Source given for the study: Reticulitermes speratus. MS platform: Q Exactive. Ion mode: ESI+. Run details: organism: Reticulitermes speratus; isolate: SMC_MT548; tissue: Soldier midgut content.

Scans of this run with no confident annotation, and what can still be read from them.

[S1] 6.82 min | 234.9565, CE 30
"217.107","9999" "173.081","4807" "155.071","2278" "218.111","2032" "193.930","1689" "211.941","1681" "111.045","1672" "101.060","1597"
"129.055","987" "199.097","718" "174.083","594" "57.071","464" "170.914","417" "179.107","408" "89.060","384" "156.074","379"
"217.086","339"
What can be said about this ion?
Unassigned.

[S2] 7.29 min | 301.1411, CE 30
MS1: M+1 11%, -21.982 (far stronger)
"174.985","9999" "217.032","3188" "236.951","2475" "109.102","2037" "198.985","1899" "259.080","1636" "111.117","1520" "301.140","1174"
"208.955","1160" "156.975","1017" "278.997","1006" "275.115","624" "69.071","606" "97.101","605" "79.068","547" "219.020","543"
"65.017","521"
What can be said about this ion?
The ion is C16H22NaO4+. This ion alone may not settle the call. Much of the strong signal is not assigned to this ion.

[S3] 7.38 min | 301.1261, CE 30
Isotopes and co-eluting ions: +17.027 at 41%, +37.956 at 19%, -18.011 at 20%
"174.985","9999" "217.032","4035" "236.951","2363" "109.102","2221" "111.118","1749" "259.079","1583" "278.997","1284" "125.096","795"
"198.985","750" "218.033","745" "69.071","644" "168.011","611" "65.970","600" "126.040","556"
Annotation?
Neutral losses: C3H6 to 259.079. Ranked ion formulas (unconfirmed): C18H21O2S+, score 0.30; C12H22NaO7+, score 0.21.

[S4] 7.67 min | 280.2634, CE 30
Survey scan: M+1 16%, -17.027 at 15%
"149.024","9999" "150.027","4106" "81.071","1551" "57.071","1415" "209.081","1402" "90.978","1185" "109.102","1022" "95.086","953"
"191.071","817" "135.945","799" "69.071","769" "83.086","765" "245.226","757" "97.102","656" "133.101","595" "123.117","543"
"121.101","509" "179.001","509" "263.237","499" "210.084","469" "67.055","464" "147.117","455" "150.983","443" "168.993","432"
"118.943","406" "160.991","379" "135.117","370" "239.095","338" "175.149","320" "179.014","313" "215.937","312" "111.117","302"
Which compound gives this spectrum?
Best ion formula, uncertain: C18H34NO+. This spectrum alone may not be enough to confirm it. Much of the strong signal is not assigned to this ion.

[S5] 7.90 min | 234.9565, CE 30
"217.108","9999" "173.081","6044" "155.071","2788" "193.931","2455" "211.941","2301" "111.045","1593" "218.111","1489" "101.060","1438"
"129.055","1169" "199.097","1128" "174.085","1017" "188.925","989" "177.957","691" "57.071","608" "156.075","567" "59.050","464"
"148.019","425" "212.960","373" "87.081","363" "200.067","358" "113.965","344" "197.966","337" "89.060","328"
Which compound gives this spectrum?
Unknown.

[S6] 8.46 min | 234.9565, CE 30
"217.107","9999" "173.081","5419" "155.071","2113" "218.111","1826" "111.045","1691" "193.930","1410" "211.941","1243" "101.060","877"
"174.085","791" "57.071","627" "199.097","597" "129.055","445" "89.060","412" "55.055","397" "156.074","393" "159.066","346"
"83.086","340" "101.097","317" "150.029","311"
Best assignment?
Unassigned.

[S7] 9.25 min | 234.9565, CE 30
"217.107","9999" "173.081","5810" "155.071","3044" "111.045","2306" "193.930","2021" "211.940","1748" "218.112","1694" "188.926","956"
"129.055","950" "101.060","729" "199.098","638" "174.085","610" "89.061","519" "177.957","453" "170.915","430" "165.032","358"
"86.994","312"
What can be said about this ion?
No confident match or formula.

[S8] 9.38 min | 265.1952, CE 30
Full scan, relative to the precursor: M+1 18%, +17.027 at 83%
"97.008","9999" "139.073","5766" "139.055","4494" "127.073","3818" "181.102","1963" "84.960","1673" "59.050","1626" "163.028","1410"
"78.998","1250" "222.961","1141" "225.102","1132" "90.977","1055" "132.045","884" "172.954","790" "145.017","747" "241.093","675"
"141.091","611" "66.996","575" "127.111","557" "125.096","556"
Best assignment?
No confident match or formula.

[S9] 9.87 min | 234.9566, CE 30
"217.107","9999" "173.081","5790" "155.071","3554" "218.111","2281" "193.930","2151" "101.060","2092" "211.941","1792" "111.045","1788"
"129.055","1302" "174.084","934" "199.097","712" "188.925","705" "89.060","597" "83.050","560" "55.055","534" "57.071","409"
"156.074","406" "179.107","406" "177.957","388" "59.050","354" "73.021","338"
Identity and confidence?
Unassigned.

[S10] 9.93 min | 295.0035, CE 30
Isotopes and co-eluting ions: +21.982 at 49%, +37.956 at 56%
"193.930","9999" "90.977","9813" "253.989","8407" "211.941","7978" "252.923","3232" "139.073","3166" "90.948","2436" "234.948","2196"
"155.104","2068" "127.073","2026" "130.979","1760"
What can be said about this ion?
Likely inorganic or metal-containing ion.

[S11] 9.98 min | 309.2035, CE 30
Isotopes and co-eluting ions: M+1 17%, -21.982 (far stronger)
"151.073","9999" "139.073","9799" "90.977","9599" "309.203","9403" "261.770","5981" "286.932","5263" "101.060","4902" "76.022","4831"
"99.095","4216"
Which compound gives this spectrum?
The ion is C16H30NaO4+. This ion alone may not settle the call.

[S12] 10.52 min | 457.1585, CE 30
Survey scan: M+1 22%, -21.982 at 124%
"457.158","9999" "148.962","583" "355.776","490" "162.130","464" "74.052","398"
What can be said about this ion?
The ion is C21H26N2NaO8+. This ion alone may not settle the call.

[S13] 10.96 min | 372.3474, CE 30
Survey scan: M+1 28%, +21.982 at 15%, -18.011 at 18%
"248.901","9999" "83.086","9189"[C6H11+] "69.071","7480"[C5H9+] "71.086","7245"[C5H11+] "97.102","6865"[C7H13+] "111.118","6327"[C8H15+] "81.071","5776"[C6H9+] "266.912","5561"
"57.071","4855"[C4H9+] "319.298","3930" "290.950","3881" "95.086","3877"[C7H11+] "135.117","3679"[C10H15+] "116.914","3647" "313.018","3117" "109.101","3088"[C8H13+]
"84.905","2863"
Best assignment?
The ion is C22H46NO3+.

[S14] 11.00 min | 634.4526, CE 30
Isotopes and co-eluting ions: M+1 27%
"89.060","9999"[C4H9O2+] "291.233","5590"[C19H31O2+] "330.668","5019" "133.087","4931"[C6H13O3+] "71.086","4863"[C5H11+] "247.205","4655" "290.332","4536" "480.045","4145"
"149.118","3850"[C7H17O3+] "300.706","3750"
Identity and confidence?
[M+NH4]+ of C33H60O10; best candidate, uncertain: Nonoxynol-9, CCCCCCCCCc1ccc(OCCOCCOCCOCCOCCOCCOCCOCCOCCO)cc1. Likely class: Phenol ethers.
Ranked candidates for C33H60O10 [M+NH4]+: Nonoxynol-9, CCCCCCCCCc1ccc(OCCOCCOCCOCCOCCOCCOCCOCCOCCO)cc1 0.62 | other 0.38

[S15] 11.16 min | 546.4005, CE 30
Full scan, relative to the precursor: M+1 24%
"89.060","9999" "133.086","5800" "291.233","4877"[C19H31O2+] "247.207","4589"[C17H27O+] "71.086","3012"[C5H11+] "397.436","2348" "87.045","2335"[C4H7O2+]
Annotation?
[M+NH4]+ of C29H52O8; a weak lead is CCCCCCCCCc1ccc(OCCOCCOCCOCCOCCOCCOCCO)cc1 or something close to it. Likely class: Phenol ethers.
Ranked candidates for C29H52O8 [M+NH4]+: CCCCCCCCCc1ccc(OCCOCCOCCOCCOCCOCCOCCO)cc1 0.39 | CCCCCCC(C)(C)c1ccc(OCCOCCOCCOCCOCCOCCOCCO)cc1 0.06 | CCC(C)CCC(CC)c1ccc(OCCOCCOCCOCCOCCOCCOCCO)cc1 0.05 | CC(C)CCCCCCc1ccc(OCCOCCOCCOCCOCCOCCOCCO)cc1 0.03 | other 0.47
